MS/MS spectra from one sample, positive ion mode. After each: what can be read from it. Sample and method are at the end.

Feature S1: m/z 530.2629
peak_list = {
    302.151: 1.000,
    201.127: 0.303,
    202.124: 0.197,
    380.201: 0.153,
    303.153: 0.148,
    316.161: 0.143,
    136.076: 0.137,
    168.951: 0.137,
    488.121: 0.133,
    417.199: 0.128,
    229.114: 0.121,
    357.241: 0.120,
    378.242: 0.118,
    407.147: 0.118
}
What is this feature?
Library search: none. Formula: undetermined. Small ions: 136.076 C8H10NO+. Elutes at 224 s.

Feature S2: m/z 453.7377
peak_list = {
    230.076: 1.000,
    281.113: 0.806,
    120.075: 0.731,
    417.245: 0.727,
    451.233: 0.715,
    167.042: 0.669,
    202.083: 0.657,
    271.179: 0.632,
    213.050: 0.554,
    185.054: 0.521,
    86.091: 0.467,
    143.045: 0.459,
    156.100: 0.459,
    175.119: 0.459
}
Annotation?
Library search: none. Formula: undetermined. Small ions: 143.045 C5H7N2O3+. Elutes at 231 s.

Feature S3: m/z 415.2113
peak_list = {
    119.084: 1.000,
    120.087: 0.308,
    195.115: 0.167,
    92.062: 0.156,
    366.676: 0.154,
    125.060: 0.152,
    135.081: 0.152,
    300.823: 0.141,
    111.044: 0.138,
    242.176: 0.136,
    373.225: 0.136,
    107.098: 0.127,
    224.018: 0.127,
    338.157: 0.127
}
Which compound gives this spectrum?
Tentative composition C24H31O6+. Some main peaks are unassigned, so the spectrum may be mixed. Elutes at 319 s.

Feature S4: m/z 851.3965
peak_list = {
    437.194: 1.000,
    438.198: 0.241,
    439.200: (0.226, "C31H28NaO+"),
    155.039: 0.146,
    567.204: (0.133, "C34H31O8+"),
    239.117: 0.123,
    788.953: 0.120,
    851.397: (0.120, "precursor"),
    354.440: 0.118,
    366.330: 0.112,
    322.158: 0.110,
    442.761: 0.104,
    575.381: 0.104,
    278.878: 0.102
}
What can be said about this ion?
Tentative composition C48H60NaO12+. This scan alone may not settle the call. Elutes at 322 s.

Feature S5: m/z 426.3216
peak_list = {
    355.263: (1.000, "C24H35O2+ loss of H9NO3"),
    356.263: 0.320,
    245.153: 0.169,
    213.165: (0.104, "C16H21+"),
    254.202: 0.086,
    246.151: 0.081,
    133.099: 0.077,
    159.122: 0.077,
    183.109: 0.077,
    109.099: 0.076,
    171.114: 0.074,
    261.180: 0.074,
    255.214: 0.073,
    337.247: 0.073
}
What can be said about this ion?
Likely cholic acid, CC(CCC(=O)O)C1CCC2C3C(O)CC4CC(O)CCC4(C)C3CC(O)C12C or a close isomer (C24H40O5, [M+NH4]+). Likely class: Steroids and steroid derivatives. Elutes at 331 s.
Possible structures for C24H40O5 [M+NH4]+ (probability): 0.32 cholic acid, CC(CCC(=O)O)C1CCC2C3C(O)CC4CC(O)CCC4(C)C3CC(O)C12C; 0.15 Muricholic acid, CC(CCC(=O)O)C1CCC2C3C(O)C(O)C4CC(O)CCC4(C)C3CCC12C; 0.06 1,3,12-Trihydroxycholan-24-oic acid, CC(CCC(=O)O)C1CCC2C3CCC4CC(O)CC(O)C4(C)C3CC(O)C12C; 0.04 CC(CCC(=O)O)C1CCC2C3C(O)CC4CCC(O)CC4(C)C3CC(O)C12C; 0.43 other

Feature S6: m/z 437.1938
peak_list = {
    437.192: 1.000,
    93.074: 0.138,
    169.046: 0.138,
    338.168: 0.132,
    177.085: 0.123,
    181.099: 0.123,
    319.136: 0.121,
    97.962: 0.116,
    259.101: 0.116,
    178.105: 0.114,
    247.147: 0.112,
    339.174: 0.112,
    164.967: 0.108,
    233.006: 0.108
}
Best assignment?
Tentative composition C24H30NaO6+. This scan alone may not settle the call. Elutes at 348 s.

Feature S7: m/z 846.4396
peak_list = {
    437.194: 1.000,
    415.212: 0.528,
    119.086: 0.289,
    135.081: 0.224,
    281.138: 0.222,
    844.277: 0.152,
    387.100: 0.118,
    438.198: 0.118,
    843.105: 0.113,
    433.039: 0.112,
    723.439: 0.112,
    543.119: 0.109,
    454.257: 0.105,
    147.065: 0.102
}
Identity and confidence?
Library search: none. Formula: undetermined. Small ions: 135.081 C9H11O+, 119.086 C9H11+. Elutes at 357 s.

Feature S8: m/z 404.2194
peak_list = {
    175.014: 1.000,
    331.129: (0.528, "C17H19N2O5+ loss of C4H11N"),
    275.066: (0.396, "C13H11N2O5+"),
    231.077: (0.165, "C12H11N2O3+"),
    232.077: 0.108,
    387.195: 0.089,
    264.987: 0.081,
    207.046: 0.078,
    337.262: 0.077,
    176.036: 0.074,
    395.262: 0.073,
    265.071: 0.072,
    313.216: 0.072,
    147.111: 0.070
}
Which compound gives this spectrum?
Likely formula C21H29N3O5 ([M+H]+, ion C21H30N3O5+). This scan alone may not settle the call. Elutes at 364 s.

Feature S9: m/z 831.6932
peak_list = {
    184.073: 1.000,
    437.195: 0.358,
    397.225: 0.146,
    417.042: 0.140,
    416.216: (0.131, "C20H35NO6P+"),
    536.569: 0.121,
    448.792: 0.119,
    550.481: (0.119, "C34H64NO4+"),
    284.020: 0.117,
    551.505: 0.115,
    598.890: 0.115,
    552.324: 0.112,
    417.261: 0.110,
    205.076: 0.108
}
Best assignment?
A weak lead: SM 42:1;O3, C47H95N2O7P, [M+H]+. Elutes at 368 s.

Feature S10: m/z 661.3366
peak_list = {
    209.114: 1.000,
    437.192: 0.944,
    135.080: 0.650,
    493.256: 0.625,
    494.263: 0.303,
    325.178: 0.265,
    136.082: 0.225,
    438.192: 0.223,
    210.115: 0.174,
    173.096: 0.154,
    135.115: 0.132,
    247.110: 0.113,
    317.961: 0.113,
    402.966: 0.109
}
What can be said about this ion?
Tentative composition C39H49O9+. This scan alone may not settle the call. Elutes at 372 s.

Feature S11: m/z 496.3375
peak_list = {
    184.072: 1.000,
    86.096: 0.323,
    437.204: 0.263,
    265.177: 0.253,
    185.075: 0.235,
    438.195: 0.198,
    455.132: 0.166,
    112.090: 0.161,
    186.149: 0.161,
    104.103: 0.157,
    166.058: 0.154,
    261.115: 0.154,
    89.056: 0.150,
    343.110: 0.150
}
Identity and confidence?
Tentative composition C24H51NO7P+. This scan alone may not settle the call. Elutes at 379 s.

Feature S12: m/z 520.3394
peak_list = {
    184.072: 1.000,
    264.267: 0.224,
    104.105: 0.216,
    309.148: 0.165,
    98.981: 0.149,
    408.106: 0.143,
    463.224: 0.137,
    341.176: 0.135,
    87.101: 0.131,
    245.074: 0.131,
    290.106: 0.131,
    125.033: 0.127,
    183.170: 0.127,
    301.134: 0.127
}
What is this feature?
Likely formula C26H50NO7P ([M+H]+, ion C26H51NO7P+). Elutes at 383 s.

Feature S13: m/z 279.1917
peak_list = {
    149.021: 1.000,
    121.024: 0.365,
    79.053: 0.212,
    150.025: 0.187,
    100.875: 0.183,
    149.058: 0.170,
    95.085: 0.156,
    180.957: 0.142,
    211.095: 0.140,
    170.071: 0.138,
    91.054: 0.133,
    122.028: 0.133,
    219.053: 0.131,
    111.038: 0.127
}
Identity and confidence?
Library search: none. Formula: undetermined. Small ions: 95.085 C7H11+. Elutes at 393 s.

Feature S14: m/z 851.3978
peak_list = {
    437.194: 1.000,
    438.196: 0.191,
    184.072: 0.171,
    437.041: 0.139,
    497.420: 0.118,
    425.305: (0.113, "C28H41O3+"),
    439.201: 0.109,
    435.168: 0.106,
    349.201: (0.101, "C20H29O5+"),
    661.632: 0.101,
    417.231: (0.099, "C17H37O11+"),
    481.091: 0.099,
    371.242: (0.098, "C20H35O6+"),
    376.227: 0.098
}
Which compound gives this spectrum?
Tentative composition C48H60NaO12+. This scan alone may not settle the call. Elutes at 397 s.

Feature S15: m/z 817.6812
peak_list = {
    184.073: 1.000,
    518.318: 0.245,
    185.073: 0.140,
    437.189: 0.107,
    560.491: 0.099,
    391.265: (0.082, "C27H35O2+"),
    815.693: 0.082,
    86.094: 0.076,
    506.362: (0.075, "C26H53NO6P+"),
    351.195: 0.071,
    531.295: 0.071,
    759.917: 0.067,
    339.275: (0.066, "C16H40N2O3P+"),
    553.503: 0.066
}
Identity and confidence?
Likely formula C46H90NO7P ([M+NH4]+, ion C46H94N2O7P+). Elutes at 403 s.

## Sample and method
Species named by the depositors: Pseudomonas aeruginosa group
MS platform: maXis
Setting: pH 8.5
Material: sputum culture in artificial CF medium
Health: cystic fibrosis
Study: WinCF pH Experiments
